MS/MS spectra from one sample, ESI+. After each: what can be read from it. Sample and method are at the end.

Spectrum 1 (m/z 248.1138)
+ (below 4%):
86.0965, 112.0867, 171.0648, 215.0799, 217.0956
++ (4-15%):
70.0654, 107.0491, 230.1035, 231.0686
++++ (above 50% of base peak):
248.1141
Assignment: Best ion formula, uncertain: C11H14N5O2+. A better scan would help confirm this. RT = 53 s.
Fragment ions: 248.1141 C11H14N5O2+ (precursor); 230.1035 C11H12N5O+ (loss of H2O); 217.0956 C10H11N5O+•; 215.0799 C10H9N5O+•; 112.0867 C5H10N3+; 107.0491 C7H7O+; 70.0654 C4H8N+

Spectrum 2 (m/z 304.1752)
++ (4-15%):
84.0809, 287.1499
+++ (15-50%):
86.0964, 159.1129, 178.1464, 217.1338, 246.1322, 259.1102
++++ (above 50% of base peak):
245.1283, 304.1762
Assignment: [M+H]+ of C15H21N5O2; probably N=C(N)NCCCC1NC(=O)C(Cc2ccccc2)NC1=O or a near isomer. Class: Carboxylic acids and derivatives. RT = 56 s.
Fragment ions: 304.1762 C15H22N5O2+ (precursor); 287.1499 C15H19N4O2+ (loss of NH3); 245.1283 C14H17N2O2+ (loss of CH5N3); 217.1338 C13H17N2O+ (loss of C2H5N3O); 178.1464 C11H18N2+•; 159.1129 C7H15N2O2+; 86.0964 C5H12N+; 84.0809 C5H10N+
Candidates for C15H21N5O2 [M+H]+, with the chance of each: N=C(N)NCCCC1NC(=O)C(Cc2ccccc2)NC1=O: 72%; something else: 28%

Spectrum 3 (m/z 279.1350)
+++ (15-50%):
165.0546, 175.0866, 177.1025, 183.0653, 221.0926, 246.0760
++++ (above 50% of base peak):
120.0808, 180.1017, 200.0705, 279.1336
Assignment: Best ion formula, uncertain: C14H19N2O4+. A better scan would help confirm this. RT = 54 s.
Fragment ions: 279.1336 C14H19N2O4+ (precursor); 221.0926 C11H13N2O3+ (loss of C3H6O); 200.0705 C12H10NO2+ (loss of C2H9NO2); 183.0653 C9H11O4+ (loss of C5H8N2); 180.1017 C10H14NO2+ (loss of C4H5NO2); 177.1025 C10H13N2O+; 175.0866 C10H11N2O+; 165.0546 C9H9O3+; 120.0808 C8H10N+

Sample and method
Sample origin: Mus musculus
MS platform: Q Exactive
Study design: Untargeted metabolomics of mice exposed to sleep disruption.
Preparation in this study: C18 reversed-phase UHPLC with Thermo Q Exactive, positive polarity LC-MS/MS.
Sample: strain: C57BL/6N; method: C18 reversed-phase UHPLC, positive mode, Q Exactive; treatment: sleep disruption (group not specified)
Dataset: ONR MouseStudy
Accession: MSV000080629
